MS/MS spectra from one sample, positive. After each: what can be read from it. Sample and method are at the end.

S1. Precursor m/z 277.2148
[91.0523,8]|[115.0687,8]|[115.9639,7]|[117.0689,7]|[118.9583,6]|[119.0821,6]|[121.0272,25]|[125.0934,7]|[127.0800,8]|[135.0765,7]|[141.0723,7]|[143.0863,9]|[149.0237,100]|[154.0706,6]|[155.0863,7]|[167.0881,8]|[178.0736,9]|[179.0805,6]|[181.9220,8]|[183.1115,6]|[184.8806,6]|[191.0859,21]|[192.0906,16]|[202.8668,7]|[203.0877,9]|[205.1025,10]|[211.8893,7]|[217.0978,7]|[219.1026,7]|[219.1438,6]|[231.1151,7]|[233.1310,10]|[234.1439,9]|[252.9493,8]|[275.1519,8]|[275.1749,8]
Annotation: Ion formula probably C18H29O2+. A better scan would help confirm this. Much of the strong signal is not assigned to this ion. RT 445 s.

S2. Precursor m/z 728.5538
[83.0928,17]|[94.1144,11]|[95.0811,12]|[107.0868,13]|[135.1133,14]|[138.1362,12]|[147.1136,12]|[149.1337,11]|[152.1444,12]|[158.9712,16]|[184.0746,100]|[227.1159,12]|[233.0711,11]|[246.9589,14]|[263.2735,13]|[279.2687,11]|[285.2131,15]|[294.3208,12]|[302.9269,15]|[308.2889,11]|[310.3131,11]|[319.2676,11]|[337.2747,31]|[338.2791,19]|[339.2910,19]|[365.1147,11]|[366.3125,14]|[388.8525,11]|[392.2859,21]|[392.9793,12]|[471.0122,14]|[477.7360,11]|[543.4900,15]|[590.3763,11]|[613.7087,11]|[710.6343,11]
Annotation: Small ions: 152.1444 C10H18N+, 149.1337 C11H17+, 107.0868 C8H11+. Formula: undetermined. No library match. RT 493 s.

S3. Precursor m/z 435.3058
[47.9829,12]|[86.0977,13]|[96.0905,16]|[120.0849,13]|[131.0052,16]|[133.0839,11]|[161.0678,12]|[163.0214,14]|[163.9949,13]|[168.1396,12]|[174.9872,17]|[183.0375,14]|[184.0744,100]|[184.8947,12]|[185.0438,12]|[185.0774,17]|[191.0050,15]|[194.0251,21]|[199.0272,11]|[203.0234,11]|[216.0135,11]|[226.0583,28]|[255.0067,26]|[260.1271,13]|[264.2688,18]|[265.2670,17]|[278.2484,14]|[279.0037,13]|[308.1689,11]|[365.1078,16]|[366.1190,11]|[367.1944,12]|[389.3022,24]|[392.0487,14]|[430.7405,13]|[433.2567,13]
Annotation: Precursor loses CH2O2 to 389.3022. Small ions: 86.0977 C5H12N+. Tentative formulas, best first: C21H43N2O7+, score 0.20. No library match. RT 522 s.

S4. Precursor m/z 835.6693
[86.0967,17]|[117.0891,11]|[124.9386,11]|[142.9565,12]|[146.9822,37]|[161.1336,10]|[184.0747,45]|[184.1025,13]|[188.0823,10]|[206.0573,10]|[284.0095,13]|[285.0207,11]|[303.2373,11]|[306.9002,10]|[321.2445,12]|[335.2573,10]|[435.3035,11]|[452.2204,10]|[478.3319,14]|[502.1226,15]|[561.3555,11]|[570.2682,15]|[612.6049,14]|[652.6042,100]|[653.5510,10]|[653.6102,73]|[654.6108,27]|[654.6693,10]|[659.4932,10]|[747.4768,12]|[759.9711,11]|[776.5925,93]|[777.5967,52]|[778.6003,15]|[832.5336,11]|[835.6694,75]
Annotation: Precursor loses C3H9N to 776.5925. Fragments: 777.5967 C43H83N2NaO6P+, 776.5925 C44H84NNaO6P+, 146.9822 C2H5NaO4P+. Likely the lipid SM 42:2;O2 (C47H93N2O6P, [M+Na]+). (p = 0.76). RT 525 s.

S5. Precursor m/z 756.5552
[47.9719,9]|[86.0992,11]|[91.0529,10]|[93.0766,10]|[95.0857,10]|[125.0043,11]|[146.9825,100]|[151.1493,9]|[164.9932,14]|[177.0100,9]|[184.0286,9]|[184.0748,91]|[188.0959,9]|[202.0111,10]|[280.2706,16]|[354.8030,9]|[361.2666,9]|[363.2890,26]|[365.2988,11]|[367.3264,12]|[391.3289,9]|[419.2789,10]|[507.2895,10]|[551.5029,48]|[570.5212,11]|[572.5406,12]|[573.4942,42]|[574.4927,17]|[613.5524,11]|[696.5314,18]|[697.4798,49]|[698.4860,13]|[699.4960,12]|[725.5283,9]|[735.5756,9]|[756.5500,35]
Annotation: Precursor loses C3H9N to 697.4798, C2H4O2 to 696.5314. Ion formula probably C42H79NO8P+. (p = 0.70). RT 528 s.

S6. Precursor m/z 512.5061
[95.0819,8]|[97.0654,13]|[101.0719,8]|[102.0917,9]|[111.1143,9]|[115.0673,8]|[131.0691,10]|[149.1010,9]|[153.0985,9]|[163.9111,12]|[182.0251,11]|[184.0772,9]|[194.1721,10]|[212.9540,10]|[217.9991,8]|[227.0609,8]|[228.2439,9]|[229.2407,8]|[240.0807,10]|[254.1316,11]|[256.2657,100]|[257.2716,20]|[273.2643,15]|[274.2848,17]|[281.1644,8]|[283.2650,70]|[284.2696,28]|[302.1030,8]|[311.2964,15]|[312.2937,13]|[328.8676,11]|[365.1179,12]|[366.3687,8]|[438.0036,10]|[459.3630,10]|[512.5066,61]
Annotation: Ion formula probably C32H66NO3+. A better scan would help confirm this. (p = 0.77). RT 529 s.

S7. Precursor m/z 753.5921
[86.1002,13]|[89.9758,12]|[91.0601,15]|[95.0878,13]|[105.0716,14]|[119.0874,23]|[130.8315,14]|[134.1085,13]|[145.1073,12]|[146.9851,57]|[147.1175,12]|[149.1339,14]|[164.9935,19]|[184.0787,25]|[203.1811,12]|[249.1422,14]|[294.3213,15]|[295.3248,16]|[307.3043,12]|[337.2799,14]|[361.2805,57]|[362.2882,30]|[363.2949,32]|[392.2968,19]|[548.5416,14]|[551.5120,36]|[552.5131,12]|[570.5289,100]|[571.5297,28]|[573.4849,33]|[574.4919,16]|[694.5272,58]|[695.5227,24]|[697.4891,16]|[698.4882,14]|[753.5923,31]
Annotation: Tentatively the lipid SM 36:1;O2 (C41H83N2O6P, [M+Na]+). A better scan would help confirm this. (p = 0.69). RT 548 s.

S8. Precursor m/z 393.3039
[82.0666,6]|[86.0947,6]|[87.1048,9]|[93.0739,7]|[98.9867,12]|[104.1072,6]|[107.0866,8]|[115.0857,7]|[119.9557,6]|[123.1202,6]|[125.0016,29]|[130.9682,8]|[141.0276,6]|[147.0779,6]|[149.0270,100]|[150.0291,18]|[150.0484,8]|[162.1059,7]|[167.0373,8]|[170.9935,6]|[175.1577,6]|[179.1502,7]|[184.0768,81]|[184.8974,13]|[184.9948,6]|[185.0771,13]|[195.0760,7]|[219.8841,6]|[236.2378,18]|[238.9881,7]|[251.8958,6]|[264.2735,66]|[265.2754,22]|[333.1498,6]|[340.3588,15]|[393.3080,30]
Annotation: Small ions: 115.0857 C5H11N2O+, 107.0866 C8H11+, 82.0666 C5H8N+. Formula: undetermined. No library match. RT 550 s.

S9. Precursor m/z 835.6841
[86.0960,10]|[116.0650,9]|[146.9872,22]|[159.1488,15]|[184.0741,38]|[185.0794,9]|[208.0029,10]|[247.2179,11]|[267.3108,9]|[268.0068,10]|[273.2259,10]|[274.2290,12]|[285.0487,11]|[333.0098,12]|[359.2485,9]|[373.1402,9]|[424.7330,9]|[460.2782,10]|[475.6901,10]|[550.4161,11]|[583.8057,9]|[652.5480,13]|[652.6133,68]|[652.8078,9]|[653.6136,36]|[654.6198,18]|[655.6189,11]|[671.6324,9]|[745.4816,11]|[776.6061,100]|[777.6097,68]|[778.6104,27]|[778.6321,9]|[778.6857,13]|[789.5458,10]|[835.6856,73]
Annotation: Precursor loses C3H9N to 776.6061, C6H12O6 to 655.6189. Small ions: 86.0960 C5H12N+. Formula: undetermined. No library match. RT 555 s.

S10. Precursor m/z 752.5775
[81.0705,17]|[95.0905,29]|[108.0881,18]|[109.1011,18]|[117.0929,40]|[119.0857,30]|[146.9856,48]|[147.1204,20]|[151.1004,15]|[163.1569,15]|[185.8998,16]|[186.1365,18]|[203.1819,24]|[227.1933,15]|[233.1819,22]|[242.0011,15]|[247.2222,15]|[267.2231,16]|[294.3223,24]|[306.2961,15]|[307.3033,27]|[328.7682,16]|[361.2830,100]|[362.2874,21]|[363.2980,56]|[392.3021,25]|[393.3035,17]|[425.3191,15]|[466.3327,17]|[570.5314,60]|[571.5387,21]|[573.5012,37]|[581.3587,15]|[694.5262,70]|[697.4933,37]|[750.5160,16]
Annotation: Small ions: 163.1569 C6H19N4O+, 117.0929 C6H13O2+, 81.0705 C6H9+. Formula: undetermined. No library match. RT 555 s.

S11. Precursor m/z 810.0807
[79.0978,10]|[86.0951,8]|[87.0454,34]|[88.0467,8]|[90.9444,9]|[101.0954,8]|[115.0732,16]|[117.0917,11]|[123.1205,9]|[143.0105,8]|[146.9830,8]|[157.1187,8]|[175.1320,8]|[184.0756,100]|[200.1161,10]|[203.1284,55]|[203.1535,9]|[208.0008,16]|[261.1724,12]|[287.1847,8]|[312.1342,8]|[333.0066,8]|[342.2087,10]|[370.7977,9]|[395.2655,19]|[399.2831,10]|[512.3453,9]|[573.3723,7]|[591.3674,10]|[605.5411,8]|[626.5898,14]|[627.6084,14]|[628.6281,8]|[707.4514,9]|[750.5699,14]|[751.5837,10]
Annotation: Small ions: 87.0454 C4H7O2+, 86.0951 C5H12N+. Formula: undetermined. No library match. RT 591 s.

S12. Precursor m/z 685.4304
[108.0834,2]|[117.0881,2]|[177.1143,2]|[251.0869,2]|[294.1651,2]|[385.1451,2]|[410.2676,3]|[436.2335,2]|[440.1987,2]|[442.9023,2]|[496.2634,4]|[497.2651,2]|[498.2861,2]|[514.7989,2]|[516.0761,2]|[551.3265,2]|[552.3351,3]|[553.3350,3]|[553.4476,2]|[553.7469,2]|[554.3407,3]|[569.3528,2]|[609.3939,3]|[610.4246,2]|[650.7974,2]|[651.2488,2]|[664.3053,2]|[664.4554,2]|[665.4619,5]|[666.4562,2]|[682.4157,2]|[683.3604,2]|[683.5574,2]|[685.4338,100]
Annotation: Ion formula probably C42H63NaO4P+. This ion alone may not settle the call. RT 654 s.

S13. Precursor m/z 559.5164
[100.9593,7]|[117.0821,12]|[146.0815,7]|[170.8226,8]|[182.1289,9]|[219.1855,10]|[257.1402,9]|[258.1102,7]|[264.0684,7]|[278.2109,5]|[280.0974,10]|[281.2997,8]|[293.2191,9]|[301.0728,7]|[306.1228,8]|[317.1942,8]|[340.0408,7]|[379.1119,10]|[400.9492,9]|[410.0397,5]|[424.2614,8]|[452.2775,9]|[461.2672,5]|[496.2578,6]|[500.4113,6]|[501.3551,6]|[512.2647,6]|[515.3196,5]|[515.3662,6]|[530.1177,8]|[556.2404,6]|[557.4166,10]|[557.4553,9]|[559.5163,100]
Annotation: The ion is C34H68N2NaO2+. This ion alone may not settle the call. RT 675 s.

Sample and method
Sample origin: Homo sapiens
Instrument: maXis
Study design: Untargeted LC-MS metabolomics of human breast milk samples to detect maternal drugs and dietary compounds in milk. The runs are milk samples from mothers plus blanks; there is no experimental group design.
Sample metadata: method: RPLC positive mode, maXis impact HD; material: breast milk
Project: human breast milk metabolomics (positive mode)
